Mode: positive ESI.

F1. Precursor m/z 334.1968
298.1761; 100 (C14H24N3O4+ loss of 2 H2O) / 221.1132; 107 (C8H17N2O5+ loss of C6H11NO)
215.1391; 284 (C10H19N2O3+ loss of C4H9NO3) / 203.1032; 109 (C8H15N2O4+ loss of C6H13NO2)
187.1444; 523 (C9H19N2O2+ loss of C5H9NO4) / 185.0924; 213 (C8H13N2O3+ loss of C6H15NO3)
152.1071; 98 (C9H14NO+ loss of C5H14N2O5) / 142.1229; 210 (C8H16NO+ loss of C6H12N2O5)
129.1024; 125 (C6H13N2O+) / 120.0657; 109 (C4H10NO3+)
110.0714; 119 (C5H8N3+) / 87.0998; 68
86.0965; 999 (C5H12N+) / 84.0809; 166 (C5H10N+)
84.0445; 66 (C4H6NO+) / 74.0603; 217 (C3H8NO+)
72.0810; 135 (C4H10N+) / 70.0654; 215 (C4H8N+)
Annotation?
Tentatively Leu-Thr-Thr, CC(C)CC(N)C(=O)NC(C(=O)NC(C(=O)O)C(C)O)C(C)O or a related isomer (C14H27N3O6, [M+H]+). RT = 0.5 min.
Candidates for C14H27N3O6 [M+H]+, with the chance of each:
  Leu-Thr-Thr, CC(C)CC(N)C(=O)NC(C(=O)NC(C(=O)O)C(C)O)C(C)O (0.28)
  Ile-Thr-Thr, CCC(C)C(N)C(=O)NC(C(=O)NC(C(=O)O)C(C)O)C(C)O (0.08)
  something else (0.64)

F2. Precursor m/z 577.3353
422.0065; 59 / 371.1462; 64
315.2024; 494 (C14H27N4O4+) / 304.1768; 75
238.1586; 57 (C17H20N+) / 235.1441; 105 (C13H19N2O2+)
226.1551; 350 (C11H20N3O2+) / 218.8315; 59
218.1501; 168 (C9H20N3O3+) / 201.1239; 91 (C9H17N2O3+)
141.1030; 64 (C7H13N2O+) / 136.0760; 330 (C8H10NO+)
129.1024; 999 (C6H13N2O+) / 110.0713; 67 (C5H8N3+)
86.0965; 331 (C5H12N+) / 84.0809; 289 (C5H10N+)
72.0810; 160 (C4H10N+) / 70.0654; 710 (C4H8N+)
Annotation?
Best ion formula, uncertain: C28H45N6O7+. RT = 0.9 min

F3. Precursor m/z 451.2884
451.2891; 349 (precursor) / 338.2052; 266 (C15H29N3NaO4+ loss of C6H11NO)
260.1394; 92 / 250.9804; 71
225.1219; 71 (C9H18N2NaO3+) / 166.0860; 83 (C9H12NO2+)
159.0916; 214 (C10H11N2+) / 132.0809; 64 (C9H10N+)
130.0656; 69 (C9H8N+) / 129.1024; 142 (C6H13N2O+)
121.0840; 71 / 120.0808; 324 (C8H10N+)
110.0712; 101 (C5H8N3+) / 86.0965; 999 (C5H12N+)
84.0808; 105 (C5H10N+) / 72.0810; 197 (C4H10N+)
70.0654; 231 (C4H8N+)
Annotation?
C21H40N4NaO5+; most likely C21H40N4O5 as [M+Na]+. No structure assigned. Likely class: Polypeptides. This ion alone may not settle the call. RT = 3.0 min

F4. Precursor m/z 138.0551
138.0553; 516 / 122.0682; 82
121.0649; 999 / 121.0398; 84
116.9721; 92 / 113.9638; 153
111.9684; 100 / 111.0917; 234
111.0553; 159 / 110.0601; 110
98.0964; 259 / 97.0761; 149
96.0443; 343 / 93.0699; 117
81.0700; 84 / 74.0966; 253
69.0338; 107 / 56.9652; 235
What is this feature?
Best ion formula, uncertain: C7H8NO2+. Some main peaks are unassigned, so the spectrum may be mixed. RT = 4.1 min

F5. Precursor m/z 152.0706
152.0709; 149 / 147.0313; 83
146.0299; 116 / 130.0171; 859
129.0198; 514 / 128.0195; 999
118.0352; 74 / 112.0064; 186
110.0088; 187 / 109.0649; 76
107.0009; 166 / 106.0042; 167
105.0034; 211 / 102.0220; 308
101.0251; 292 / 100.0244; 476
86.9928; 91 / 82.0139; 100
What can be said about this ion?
Best ion formula, uncertain: C8H10NO2+. Some main peaks are unassigned, so the spectrum may be mixed. RT = 4.1 min

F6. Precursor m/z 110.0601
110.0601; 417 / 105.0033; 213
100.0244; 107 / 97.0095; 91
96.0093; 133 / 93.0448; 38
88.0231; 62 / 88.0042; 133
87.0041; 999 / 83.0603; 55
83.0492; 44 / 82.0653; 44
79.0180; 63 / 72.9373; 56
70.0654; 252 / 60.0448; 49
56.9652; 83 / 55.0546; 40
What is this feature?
Best ion formula, uncertain: C6H8NO+. Possibly formed in the source. Some main peaks are unassigned, so the spectrum may be mixed. RT = 4.1 min

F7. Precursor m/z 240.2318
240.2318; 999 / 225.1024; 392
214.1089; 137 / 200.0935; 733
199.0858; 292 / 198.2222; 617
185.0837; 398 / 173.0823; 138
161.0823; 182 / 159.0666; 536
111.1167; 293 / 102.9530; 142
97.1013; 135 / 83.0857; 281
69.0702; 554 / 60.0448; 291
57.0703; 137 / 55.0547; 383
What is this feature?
Ion formula C15H30NO+; adduct and structure open. RT = 8.2 min

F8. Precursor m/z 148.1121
148.1123; 203 (precursor) / 133.0319; 46
130.0866; 64 / 126.9721; 80
124.9679; 132 / 123.9645; 180
123.0554; 39 / 121.0288; 40
120.9650; 160 / 106.0732; 85
105.9539; 40 / 105.0700; 999 (C8H9+ loss of C2H5N)
104.0529; 51 / 84.0808; 119 (C5H10N+ loss of C5H4)
84.0445; 63 / 67.9352; 59
64.9276; 57 / 56.0499; 49 (C3H6N+ loss of C7H8)
Which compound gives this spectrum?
C10H14N+; most likely C10H13N as [M+H]+. No structure assigned. RT = 8.3 min.
Candidates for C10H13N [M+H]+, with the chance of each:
  N-(2-phenylethyl)ethanimine, CC=NCCc1ccccc1 (0.33)
  1-(2-phenylethyl)aziridine, c1ccc(CCN2CC2)cc1 (0.20)
  something else (0.47)

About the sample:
Source: Enterococcus faecalis
Instrument: Q Exactive
Preparation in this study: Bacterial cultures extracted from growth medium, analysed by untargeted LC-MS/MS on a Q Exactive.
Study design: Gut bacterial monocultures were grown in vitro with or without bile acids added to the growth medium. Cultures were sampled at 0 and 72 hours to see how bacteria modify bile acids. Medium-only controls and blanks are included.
Sample: time: 72 h; treatment: no bile acids (control); material: bacterial culture; strain: G000007785 | Enterococcus faecalis V583
Data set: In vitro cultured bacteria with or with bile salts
